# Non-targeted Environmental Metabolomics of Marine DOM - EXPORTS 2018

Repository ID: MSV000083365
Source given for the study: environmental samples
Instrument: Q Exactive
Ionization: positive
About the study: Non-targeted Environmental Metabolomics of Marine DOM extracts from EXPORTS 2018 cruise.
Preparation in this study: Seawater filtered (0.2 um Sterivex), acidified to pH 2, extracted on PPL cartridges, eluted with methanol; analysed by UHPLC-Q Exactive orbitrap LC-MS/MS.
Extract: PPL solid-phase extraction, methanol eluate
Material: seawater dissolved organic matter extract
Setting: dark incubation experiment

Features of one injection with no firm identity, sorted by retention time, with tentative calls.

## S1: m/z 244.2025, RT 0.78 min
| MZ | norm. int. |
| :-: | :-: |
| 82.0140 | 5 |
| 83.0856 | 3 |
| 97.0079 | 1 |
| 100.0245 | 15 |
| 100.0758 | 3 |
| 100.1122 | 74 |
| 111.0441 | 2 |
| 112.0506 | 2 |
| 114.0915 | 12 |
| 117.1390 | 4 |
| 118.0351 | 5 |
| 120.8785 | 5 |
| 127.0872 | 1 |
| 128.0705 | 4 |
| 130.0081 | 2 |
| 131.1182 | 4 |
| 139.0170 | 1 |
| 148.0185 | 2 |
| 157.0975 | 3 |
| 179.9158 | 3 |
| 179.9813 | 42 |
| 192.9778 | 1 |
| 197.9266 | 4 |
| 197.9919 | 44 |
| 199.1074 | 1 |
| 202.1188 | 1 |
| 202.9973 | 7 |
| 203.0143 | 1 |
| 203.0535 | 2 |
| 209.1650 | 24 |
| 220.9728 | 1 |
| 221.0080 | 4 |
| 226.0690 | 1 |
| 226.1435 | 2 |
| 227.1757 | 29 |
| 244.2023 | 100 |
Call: Mass differences fit NH3 to 227.1757, H2O + NH3 to 209.1650. Peaks explained: 227.1757 C12H23N2O2+, 100.1122 C6H14N+. Likely formula C12H25N3O2 ([M+H]+, ion C12H26N3O2+).
Candidates for C12H25N3O2 [M+H]+, with the chance of each: N'-(6-aminohexyl)hexanediamide, NCCCCCCNC(=O)CCCCC(N)=O, p=27%; not listed, p=73%

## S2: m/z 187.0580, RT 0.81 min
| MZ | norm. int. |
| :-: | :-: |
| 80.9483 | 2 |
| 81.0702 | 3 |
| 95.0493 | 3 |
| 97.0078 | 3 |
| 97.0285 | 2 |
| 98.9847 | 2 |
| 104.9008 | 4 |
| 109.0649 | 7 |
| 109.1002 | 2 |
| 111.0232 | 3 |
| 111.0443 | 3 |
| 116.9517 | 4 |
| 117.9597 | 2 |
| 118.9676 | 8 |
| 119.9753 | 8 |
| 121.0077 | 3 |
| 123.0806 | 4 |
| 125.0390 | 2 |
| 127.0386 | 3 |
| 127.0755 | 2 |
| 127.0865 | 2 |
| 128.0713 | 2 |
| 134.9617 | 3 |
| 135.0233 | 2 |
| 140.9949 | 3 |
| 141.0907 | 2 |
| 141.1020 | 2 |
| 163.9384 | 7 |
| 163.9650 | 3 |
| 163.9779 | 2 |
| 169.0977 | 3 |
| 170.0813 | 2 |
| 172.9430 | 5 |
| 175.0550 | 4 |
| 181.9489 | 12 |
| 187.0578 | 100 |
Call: Tentative composition C6H12NaO5+. A better scan would help confirm this.

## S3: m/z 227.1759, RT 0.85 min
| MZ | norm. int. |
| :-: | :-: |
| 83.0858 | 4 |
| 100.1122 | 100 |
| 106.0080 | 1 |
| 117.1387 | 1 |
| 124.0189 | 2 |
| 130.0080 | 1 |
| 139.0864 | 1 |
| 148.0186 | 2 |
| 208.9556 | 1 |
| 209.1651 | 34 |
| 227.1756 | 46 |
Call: Mass differences fit H2O to 209.1651. Peaks explained: 209.1651 C12H21N2O+, 100.1122 C6H14N+, 83.0858 C6H11+. Likely formula C12H22N2O2 ([M+H]+, ion C12H23N2O2+).
Candidates for C12H22N2O2 [M+H]+, with the chance of each: 1,8-diazacyclotetradecane-2,7-dione, O=C1CCCCC(=O)NCCCCCCN1, p=49%; not listed, p=51%
